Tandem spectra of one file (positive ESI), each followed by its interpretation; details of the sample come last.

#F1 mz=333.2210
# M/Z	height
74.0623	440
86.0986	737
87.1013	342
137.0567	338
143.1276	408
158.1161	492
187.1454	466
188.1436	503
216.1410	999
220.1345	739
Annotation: Formula: undetermined. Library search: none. Elutes at 386 s.

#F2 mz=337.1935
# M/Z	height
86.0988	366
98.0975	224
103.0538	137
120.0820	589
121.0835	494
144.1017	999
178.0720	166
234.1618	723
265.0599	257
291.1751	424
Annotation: Small ions: 120.0820 C8H10N+, 103.0538 C8H7+, 98.0975 C6H12N+. Formula: undetermined. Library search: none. Elutes at 392 s.

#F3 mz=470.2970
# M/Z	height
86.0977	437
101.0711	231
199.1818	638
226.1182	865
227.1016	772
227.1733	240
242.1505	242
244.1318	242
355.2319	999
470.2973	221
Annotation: Ion C22H40N5O6+, likely [M+H]+ of C22H39N5O6; structure open. Confidence 0.88. Elutes at 388 s.
Peak formulas, by exact mass: 470.2973 C22H40N5O6+ precursor; 355.2319 C17H31N4O4+; 242.1505 C11H20N3O3+; 227.1016 C10H15N2O4+; 226.1182 C10H16N3O3+; 199.1818 C11H23N2O+; 101.0711 C4H9N2O+

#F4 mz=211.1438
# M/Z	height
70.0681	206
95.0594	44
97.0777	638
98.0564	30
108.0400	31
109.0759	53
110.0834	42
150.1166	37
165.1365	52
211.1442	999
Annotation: Tentative composition C11H19N2O2+. Another ion of the same compound would help confirm this. Elutes at 386 s.

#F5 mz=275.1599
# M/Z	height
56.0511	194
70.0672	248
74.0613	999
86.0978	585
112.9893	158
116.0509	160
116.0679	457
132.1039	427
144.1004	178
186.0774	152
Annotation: The ion is C12H23N2O5+. A better scan would help confirm this. Elutes at 392 s.

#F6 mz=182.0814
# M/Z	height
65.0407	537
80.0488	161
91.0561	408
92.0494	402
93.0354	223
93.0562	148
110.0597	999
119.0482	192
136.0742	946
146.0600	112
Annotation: Ion C9H12NO3+, likely [M+H]+ of C9H11NO3; structure open. Elutes at 390 s.

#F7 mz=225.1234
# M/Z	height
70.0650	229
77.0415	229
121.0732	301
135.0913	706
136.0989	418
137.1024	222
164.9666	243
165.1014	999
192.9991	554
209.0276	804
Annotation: Ion C11H17N2O3+, likely [M+H]+ of C11H16N2O3; structure open. Confidence 0.84. Elutes at 382 s.
Peak formulas, by exact mass: 165.1014 C9H13N2O+; 136.0989 C8H12N2+•; 135.0913 C8H11N2+; 70.0650 C4H8N+

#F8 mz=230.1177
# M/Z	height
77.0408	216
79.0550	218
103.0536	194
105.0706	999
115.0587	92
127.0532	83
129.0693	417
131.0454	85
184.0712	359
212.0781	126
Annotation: Small ions: 105.0706 C8H9+, 79.0550 C6H7+. Formula: undetermined. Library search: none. Elutes at 389 s.

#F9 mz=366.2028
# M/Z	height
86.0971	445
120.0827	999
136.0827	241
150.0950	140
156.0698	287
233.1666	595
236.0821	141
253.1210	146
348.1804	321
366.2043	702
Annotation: Tentative composition C18H28N3O5+. Elutes at 392 s.

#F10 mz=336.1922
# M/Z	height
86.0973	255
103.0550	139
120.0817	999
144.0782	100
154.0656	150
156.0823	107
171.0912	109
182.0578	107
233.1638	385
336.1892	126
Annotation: Tentative composition C17H26N3O4+. Confidence 0.64. Elutes at 391 s.
Peak formulas, by exact mass: 336.1892 C17H26N3O4+ precursor; 233.1638 C14H21N2O+; 182.0578 C9H10O4+•; 171.0912 C11H11N2+; 154.0656 C11H8N+; 120.0817 C8H10N+; 103.0550 C8H7+; 86.0973 C5H12N+
Chance of each structure for C17H25N3O4 [M+H]+: Phe-Ile-Gly, CCC(C)C(NC(=O)C(N)Cc1ccccc1)C(=O)NCC(=O)O (20%); Phe-Leu-Gly, CC(C)CC(NC(=O)C(N)Cc1ccccc1)C(=O)NCC(=O)O (9%); Phe-Gly-Ile, CCC(C)C(NC(=O)CNC(=O)C(N)Cc1ccccc1)C(=O)O (9%); Leu-Phe-Gly, CC(C)CC(N)C(=O)NC(Cc1ccccc1)C(=O)NCC(=O)O (8%); Phe-Gly-Leu, CC(C)CC(NC(=O)CNC(=O)C(N)Cc1ccccc1)C(=O)O (4%); none of these (50%)

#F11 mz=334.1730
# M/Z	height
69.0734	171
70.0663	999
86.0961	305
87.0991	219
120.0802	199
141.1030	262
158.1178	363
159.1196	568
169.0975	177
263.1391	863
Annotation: Small ions: 141.1030 C7H13N2O+, 86.0961 C5H12N+, 70.0663 C4H8N+. Formula: undetermined. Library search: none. Elutes at 394 s.

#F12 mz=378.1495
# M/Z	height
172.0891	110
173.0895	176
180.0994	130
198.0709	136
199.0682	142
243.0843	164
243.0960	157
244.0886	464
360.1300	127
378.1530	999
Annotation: Likely Riboflavin, Cc1cc2nc3c(=O)[nH]c(=O)nc-3n(CC(O)C(O)C(O)CO)c2cc1C (C17H20N4O6, [M+H]+). What was isolated is the M+1 isotope of that ion. Confidence 0.74. Elutes at 389 s.

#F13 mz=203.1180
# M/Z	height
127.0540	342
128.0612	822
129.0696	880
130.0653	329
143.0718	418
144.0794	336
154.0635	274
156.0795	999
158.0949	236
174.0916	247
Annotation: The ion is C12H15N2O+. May be an in-source fragment. Confidence 1.00. Elutes at 392 s.
Peak formulas, by exact mass: 174.0916 C11H12NO+; 143.0718 C10H9N+•; 130.0653 C9H8N+; 129.0696 C10H9+; 128.0612 C10H8+•; 127.0540 C10H7+

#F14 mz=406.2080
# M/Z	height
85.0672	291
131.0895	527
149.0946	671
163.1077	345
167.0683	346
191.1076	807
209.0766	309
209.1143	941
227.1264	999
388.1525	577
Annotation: Tentative composition C18H32NO9+. A better scan would help confirm this. Much of the strong signal is not assigned to this ion. Elutes at 383 s.

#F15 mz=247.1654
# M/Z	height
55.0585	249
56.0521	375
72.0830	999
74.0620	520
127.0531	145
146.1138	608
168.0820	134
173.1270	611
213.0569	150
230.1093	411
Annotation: The ion is C11H23N2O4+. A better scan would help confirm this. Much of the strong signal is not assigned to this ion. Elutes at 382 s.

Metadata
Source given for the study: vinegar
Acquired on: Agilent 5977B,  TripleTOF5600
Material: commercial vinegar
Title: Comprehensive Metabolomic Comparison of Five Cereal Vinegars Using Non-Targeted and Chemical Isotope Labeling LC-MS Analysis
